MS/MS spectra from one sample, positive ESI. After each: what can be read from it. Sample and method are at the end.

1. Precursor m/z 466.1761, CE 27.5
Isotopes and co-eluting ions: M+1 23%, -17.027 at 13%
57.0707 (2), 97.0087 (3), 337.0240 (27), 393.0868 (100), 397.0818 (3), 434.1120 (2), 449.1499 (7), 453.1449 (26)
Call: No annotation. It comes off at 0.9 min.

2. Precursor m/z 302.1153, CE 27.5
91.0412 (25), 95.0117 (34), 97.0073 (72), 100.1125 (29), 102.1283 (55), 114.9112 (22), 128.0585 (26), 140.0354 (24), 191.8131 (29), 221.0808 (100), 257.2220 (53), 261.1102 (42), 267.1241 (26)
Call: By mass alone: 102.1283 C6H16N+, 100.1125 C6H14N+. The spectrum may be mixed. It comes off at 0.9 min.

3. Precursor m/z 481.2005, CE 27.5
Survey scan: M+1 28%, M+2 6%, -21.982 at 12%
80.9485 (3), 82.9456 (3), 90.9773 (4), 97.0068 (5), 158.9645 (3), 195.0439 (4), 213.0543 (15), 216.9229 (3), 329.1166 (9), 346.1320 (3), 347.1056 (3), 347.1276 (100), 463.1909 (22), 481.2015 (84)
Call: Formula candidates: C23H33N2O7S+, score 0.40. Losses from the precursor: H2O to 463.1909. It comes off at 1.1 min.

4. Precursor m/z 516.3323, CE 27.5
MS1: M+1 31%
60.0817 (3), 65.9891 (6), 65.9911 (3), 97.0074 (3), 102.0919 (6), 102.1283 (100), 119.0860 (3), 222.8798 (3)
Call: Formula candidates: C30H46NO6+, score 0.65. Assuming C30H46NO6+: peaks explained: 102.1283 C6H16N+, 102.0919 C5H12NO+. It comes off at 1.1 min.

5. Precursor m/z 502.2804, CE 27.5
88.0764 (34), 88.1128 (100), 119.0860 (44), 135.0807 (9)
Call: By mass alone: 135.0807 C9H11O+, 119.0860 C9H11+, 88.1128 C5H14N+, 88.0764 C4H10NO+. The spectrum may be mixed. It comes off at 1.1 min.

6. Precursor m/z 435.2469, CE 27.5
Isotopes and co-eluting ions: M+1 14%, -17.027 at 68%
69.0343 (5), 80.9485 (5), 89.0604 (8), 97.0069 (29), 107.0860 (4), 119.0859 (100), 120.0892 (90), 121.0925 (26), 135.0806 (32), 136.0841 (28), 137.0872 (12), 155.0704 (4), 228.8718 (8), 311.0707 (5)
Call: By mass alone: 135.0806 C9H11O+, 119.0859 C9H11+, 89.0604 C4H9O2+. It comes off at 1.1 min.

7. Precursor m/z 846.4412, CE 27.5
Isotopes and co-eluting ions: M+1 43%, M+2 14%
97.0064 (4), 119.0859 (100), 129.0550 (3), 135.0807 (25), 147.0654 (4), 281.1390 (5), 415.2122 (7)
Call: By mass alone: 135.0807 C9H11O+, 119.0859 C9H11+. It comes off at 1.1 min.

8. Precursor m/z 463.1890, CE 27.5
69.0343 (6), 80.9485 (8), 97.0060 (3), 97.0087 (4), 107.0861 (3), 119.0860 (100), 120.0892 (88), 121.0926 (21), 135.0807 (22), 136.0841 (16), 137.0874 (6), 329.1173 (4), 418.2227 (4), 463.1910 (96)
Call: By mass alone: 135.0807 C9H11O+, 119.0860 C9H11+. The spectrum may be mixed. It comes off at 1.1 min.

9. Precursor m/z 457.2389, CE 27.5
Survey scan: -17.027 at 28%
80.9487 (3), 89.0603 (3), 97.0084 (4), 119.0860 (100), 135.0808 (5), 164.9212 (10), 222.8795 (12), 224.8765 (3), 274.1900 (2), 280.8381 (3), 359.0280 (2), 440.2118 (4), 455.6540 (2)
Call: By mass alone: 135.0808 C9H11O+, 119.0860 C9H11+. It comes off at 1.1 min.

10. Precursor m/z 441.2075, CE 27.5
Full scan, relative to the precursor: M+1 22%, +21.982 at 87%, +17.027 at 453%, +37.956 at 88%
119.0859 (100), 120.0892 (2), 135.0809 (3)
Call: Formula candidates: C17H33N2O11+, score 0.10. By mass alone: 119.0859 C9H11+. It comes off at 1.1 min.

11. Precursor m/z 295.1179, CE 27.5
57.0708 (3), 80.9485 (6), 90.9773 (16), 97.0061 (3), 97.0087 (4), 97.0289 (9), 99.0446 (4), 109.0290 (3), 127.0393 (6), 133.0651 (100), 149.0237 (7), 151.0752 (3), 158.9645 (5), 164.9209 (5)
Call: Formula candidates: C15H19O6+, score 0.64. Top candidate: [M+H]+ of C15H18O6. Assuming C15H19O6+: assigned ions: 149.0237 C8H5O3+, 133.0651 C9H9O+, 127.0393 C6H7O3+, 97.0289 C5H5O2+. Losses from the precursor: C6H10O5 to 133.0651. It comes off at 1.2 min.

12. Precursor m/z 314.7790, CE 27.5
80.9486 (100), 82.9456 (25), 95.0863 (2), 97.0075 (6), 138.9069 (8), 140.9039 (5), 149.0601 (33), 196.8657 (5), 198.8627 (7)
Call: Reads as inorganic or metal-containing ion. It comes off at 1.2 min.

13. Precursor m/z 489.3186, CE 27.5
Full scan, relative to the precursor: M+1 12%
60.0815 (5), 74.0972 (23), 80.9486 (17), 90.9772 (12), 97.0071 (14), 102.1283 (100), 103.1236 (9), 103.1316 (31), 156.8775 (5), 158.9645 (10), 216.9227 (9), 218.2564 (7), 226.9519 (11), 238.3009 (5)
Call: Ion formula probably C24H50KO7+. This ion alone may not settle the call. Some main peaks are unassigned, so the spectrum may be mixed. It comes off at 1.3 min.

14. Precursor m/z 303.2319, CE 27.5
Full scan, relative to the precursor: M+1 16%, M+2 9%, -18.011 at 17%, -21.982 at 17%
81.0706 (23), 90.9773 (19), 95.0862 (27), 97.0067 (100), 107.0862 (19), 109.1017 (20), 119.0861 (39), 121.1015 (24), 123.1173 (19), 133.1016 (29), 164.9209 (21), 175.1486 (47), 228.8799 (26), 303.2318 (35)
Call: The ion is C20H31O2+. It comes off at 1.3 min.
Fragment ions: 81.0706 = C6H9+ | 95.0862 = C7H11+ | 107.0862 = C8H11+ | 109.1017 = C8H13+ | 119.0861 = C9H11+ | 121.1015 = C9H13+ | 123.1173 = C9H15+ | 133.1016 = C10H13+ | 175.1486 = C13H19+ | 303.2318 = C20H31O2+ precursor

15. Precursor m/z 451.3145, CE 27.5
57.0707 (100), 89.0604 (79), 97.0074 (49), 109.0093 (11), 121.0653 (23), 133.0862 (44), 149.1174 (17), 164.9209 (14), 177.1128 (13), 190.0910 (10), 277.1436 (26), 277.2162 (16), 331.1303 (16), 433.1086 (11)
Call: By mass alone: 149.1174 C7H17O3+, 133.0862 C6H13O3+, 121.0653 C8H9O+, 89.0604 C4H9O2+. It comes off at 1.6 min.

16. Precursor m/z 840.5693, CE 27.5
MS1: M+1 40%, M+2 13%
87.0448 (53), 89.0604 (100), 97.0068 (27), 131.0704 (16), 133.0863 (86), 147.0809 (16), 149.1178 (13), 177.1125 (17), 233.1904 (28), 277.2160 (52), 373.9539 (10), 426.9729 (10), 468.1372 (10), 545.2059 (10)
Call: [M+NH4]+ of C42H78O15, probably Triton X-100.14, CC(C)(C)CC(C)(C)c1ccc(OCCOCCOCCOCCOCCOCCOCCOCCOCCOCCOCCOCCOCCOCCO)cc1. It comes off at 1.6 min.
Possible structures for C42H78O15 [M+NH4]+ (probability): Triton X-100.14, CC(C)(C)CC(C)(C)c1ccc(OCCOCCOCCOCCOCCOCCOCCOCCOCCOCCOCCOCCOCCOCCO)cc1 71% | CCCCCCCCc1ccc(OCCOCCOCCOCCOCCOCCOCCOCCOCCOCCOCCOCCOCCOCCO)cc1 3% | other 26%
Fragment ions: 87.0448 = C4H7O2+ | 89.0604 = C4H9O2+ | 131.0704 = C6H11O3+ | 133.0863 = C6H13O3+ | 147.0809 = C10H11O+ | 149.1178 = C7H17O3+ | 177.1125 = C8H17O4+ | 233.1904 = C16H25O+ | 277.2160 = C18H29O2+

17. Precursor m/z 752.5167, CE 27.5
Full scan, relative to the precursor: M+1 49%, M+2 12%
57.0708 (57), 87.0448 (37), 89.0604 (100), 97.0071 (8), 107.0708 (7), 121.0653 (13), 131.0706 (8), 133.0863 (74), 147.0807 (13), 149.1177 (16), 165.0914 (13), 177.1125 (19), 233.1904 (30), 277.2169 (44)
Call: [M+NH4]+ of C38H70O13, probably CC(C)(C)CC(C)(C)c1ccc(OCCOCCOCCOCCOCCOCCOCCOCCOCCOCCOCCOCCO)cc1. Class: Benzene and substituted derivatives. It comes off at 1.6 min.
Possible structures for C38H70O13 [M+NH4]+ (probability): CC(C)(C)CC(C)(C)c1ccc(OCCOCCOCCOCCOCCOCCOCCOCCOCCOCCOCCOCCO)cc1 74% | CCCCCCCCc1ccc(OCCOCCOCCOCCOCCOCCOCCOCCOCCOCCOCCOCCO)cc1 4% | other 22%
Fragment ions: 57.0708 = C4H9+ | 87.0448 = C4H7O2+ | 89.0604 = C4H9O2+ | 107.0708 = C4H11O3+ | 121.0653 = C8H9O+ | 131.0706 = C6H11O3+ | 133.0863 = C6H13O3+ | 147.0807 = C10H11O+ | 149.1177 = C7H17O3+ | 165.0914 = C10H13O2+ | 177.1125 = C8H17O4+ | 233.1904 = C16H25O+ | 277.2169 = C18H29O2+

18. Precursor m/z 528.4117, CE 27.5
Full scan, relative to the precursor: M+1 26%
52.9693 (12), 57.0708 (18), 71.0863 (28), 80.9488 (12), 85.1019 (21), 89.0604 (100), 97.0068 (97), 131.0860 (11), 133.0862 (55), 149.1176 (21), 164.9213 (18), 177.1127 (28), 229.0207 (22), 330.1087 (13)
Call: Tentatively CCCCCCCCCCOCCOCCOCCOCCOCCOCCOCCOCCO or a related isomer (C26H54O9, [M+NH4]+). It comes off at 1.9 min.
Possible structures for C26H54O9 [M+NH4]+ (probability): CCCCCCCCCCOCCOCCOCCOCCOCCOCCOCCOCCO 66% | other 34%
Fragment ions: 57.0708 = C4H9+ | 71.0863 = C5H11+ | 85.1019 = C6H13+ | 89.0604 = C4H9O2+ | 131.0860 = C10H11+ | 133.0862 = C6H13O3+ | 149.1176 = C7H17O3+ | 177.1127 = C8H17O4+

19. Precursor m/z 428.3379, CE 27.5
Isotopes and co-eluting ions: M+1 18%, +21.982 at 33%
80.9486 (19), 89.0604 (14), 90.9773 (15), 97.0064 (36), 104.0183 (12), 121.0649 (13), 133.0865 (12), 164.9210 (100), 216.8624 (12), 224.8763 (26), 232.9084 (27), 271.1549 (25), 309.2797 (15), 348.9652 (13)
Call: By mass alone: 133.0865 C6H13O3+, 121.0649 C8H9O+, 89.0604 C4H9O2+. It comes off at 2.0 min.

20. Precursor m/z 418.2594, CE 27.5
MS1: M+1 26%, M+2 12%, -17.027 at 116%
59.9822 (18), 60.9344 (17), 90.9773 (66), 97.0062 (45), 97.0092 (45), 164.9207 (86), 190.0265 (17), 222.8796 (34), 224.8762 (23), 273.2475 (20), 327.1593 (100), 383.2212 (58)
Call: The ion is C24H36NO5+. This ion alone may not settle the call. Some main peaks are unassigned, so the spectrum may be mixed. It comes off at 2.3 min.

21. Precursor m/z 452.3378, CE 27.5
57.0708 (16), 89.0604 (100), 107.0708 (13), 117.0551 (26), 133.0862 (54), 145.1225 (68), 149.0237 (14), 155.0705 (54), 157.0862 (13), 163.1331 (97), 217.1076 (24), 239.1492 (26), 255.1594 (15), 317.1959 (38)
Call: By mass alone: 163.1331 C8H19O3+, 157.0862 C8H13O3+, 155.0705 C8H11O3+, 145.1225 C8H17O2+, 133.0862 C6H13O3+, 117.0551 C5H9O3+, 107.0708 C4H11O3+, 89.0604 C4H9O2+. The spectrum may be mixed. It comes off at 2.9 min.

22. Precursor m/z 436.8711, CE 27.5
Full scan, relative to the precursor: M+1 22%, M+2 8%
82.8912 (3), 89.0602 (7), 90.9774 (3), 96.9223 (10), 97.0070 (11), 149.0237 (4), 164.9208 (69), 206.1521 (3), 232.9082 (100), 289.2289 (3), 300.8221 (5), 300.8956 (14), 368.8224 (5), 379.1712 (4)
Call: Reads as inorganic or metal-containing ion. It comes off at 3.0 min.

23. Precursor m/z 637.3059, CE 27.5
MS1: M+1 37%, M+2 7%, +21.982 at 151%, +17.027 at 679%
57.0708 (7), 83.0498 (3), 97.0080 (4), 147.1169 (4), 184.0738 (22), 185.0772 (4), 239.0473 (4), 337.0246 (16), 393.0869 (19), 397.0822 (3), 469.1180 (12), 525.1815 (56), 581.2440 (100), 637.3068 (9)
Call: [M+H]+ of C33H50O8P2; best candidate, uncertain: CC(C)(C)c1ccc(OP2(=O)OCC3(CO2)COP(=O)(Oc2ccc(C(C)(C)C)cc2C(C)(C)C)OC3)c(C(C)(C)C)c1. This ion alone may not settle the call. It comes off at 3.7 min.
Fragment ions: 57.0708 = C4H9+ | 147.1169 = C11H15+ | 184.0738 = C9H12O4+• | 239.0473 = C11H12O4P+ | 337.0246 = C11H15O8P2+ | 393.0869 = C15H23O8P2+ | 469.1180 = C21H27O8P2+ | 525.1815 = C25H35O8P2+ | 581.2440 = C29H43O8P2+ | 637.3068 = C33H51O8P2+ precursor

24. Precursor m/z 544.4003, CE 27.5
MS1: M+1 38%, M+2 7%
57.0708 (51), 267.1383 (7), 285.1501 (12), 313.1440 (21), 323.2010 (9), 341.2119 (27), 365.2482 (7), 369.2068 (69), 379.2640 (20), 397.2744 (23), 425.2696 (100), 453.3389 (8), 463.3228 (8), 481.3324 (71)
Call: Formula candidates: C30H56N3NaO2P+, score 0.10. It comes off at 4.0 min.

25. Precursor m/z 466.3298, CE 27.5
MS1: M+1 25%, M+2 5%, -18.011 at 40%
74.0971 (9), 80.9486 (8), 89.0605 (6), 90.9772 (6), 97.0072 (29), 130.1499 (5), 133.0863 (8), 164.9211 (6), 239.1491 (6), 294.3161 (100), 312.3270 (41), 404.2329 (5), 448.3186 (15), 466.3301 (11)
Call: Likely the lipid LPE O-18:1 (C23H48NO6P, [M+H]+). It comes off at 5.3 min.
Fragment ions: 74.0971 = C4H12N+ | 294.3161 = C20H40N+ | 312.3270 = C20H42NO+ | 448.3186 = C23H47NO5P+ | 466.3301 = C23H49NO6P+ precursor

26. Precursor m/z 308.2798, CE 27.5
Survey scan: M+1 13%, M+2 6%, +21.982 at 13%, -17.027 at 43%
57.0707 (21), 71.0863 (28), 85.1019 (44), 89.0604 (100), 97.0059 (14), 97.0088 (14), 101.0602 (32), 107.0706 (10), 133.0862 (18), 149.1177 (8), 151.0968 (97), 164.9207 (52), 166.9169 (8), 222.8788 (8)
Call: Likely formula C16H34O4 ([M+NH4]+, ion C16H38NO4+). Class: Organooxygen compounds. It comes off at 7.5 min.
Possible structures for C16H34O4 [M+NH4]+ (probability): 2-[2-(2-decoxyethoxy)ethoxy]ethanol, CCCCCCCCCCOCCOCCOCCO 22% | 2-[2-(2-decan-2-yloxyethoxy)ethoxy]ethanol, CCCCCCCCC(C)OCCOCCOCCO 16% | 2-[2-[2-(3-methylnonoxy)ethoxy]ethoxy]ethanol, CCCCCCC(C)CCOCCOCCOCCO 3% | 2-[2-(2-decan-3-yloxyethoxy)ethoxy]ethanol, CCCCCCCC(CC)OCCOCCOCCO 3% | other 56%
Fragment ions: 57.0707 = C4H9+ | 71.0863 = C5H11+ | 85.1019 = C6H13+ | 101.0602 = C5H9O2+ | 107.0706 = C4H11O3+ | 149.1177 = C7H17O3+ | 151.0968 = C6H15O4+

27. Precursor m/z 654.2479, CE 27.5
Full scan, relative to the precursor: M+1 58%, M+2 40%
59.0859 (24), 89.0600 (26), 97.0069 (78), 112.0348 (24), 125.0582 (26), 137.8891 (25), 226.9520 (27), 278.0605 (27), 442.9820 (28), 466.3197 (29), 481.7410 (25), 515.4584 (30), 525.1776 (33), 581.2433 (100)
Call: By mass alone: 89.0600 C4H9O2+, 59.0859 C4H11+. It comes off at 8.4 min.

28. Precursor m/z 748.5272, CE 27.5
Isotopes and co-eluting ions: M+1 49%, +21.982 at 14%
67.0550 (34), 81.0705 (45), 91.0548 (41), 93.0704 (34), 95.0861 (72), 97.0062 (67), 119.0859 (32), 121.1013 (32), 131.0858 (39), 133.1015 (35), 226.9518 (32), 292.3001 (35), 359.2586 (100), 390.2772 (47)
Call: Ion formula probably C43H75NO7P+. It comes off at 9.8 min.
Fragment ions: 67.0550 = C5H7+ | 81.0705 = C6H9+ | 91.0548 = C7H7+ | 93.0704 = C7H9+ | 95.0861 = C7H11+ | 119.0859 = C9H11+ | 121.1013 = C9H13+ | 131.0858 = C10H11+ | 133.1015 = C10H13+ | 292.3001 = C20H38N+ | 359.2586 = C23H35O3+ | 390.2772 = C20H41NO4P+

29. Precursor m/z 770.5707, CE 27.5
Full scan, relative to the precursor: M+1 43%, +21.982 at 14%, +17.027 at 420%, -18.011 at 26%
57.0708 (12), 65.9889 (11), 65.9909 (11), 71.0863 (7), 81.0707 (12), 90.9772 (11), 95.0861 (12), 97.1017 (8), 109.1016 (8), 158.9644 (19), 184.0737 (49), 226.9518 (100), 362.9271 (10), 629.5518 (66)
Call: The ion is C43H81NO8P+. Some main peaks are unassigned, so the spectrum may be mixed. It comes off at 12.1 min.

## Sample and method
Species: Homo sapiens
Acquired on: Thermo Q Exactive Orbitrap
Study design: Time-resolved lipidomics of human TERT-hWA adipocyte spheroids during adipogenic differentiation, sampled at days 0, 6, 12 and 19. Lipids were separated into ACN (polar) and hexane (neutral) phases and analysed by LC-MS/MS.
Treatment: adipogenic differentiation cocktail
Material: Adipocyte spheroids
Method: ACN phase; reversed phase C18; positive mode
Strain: TERT-hWA
Extract: ACN phase
Time: day 0
Data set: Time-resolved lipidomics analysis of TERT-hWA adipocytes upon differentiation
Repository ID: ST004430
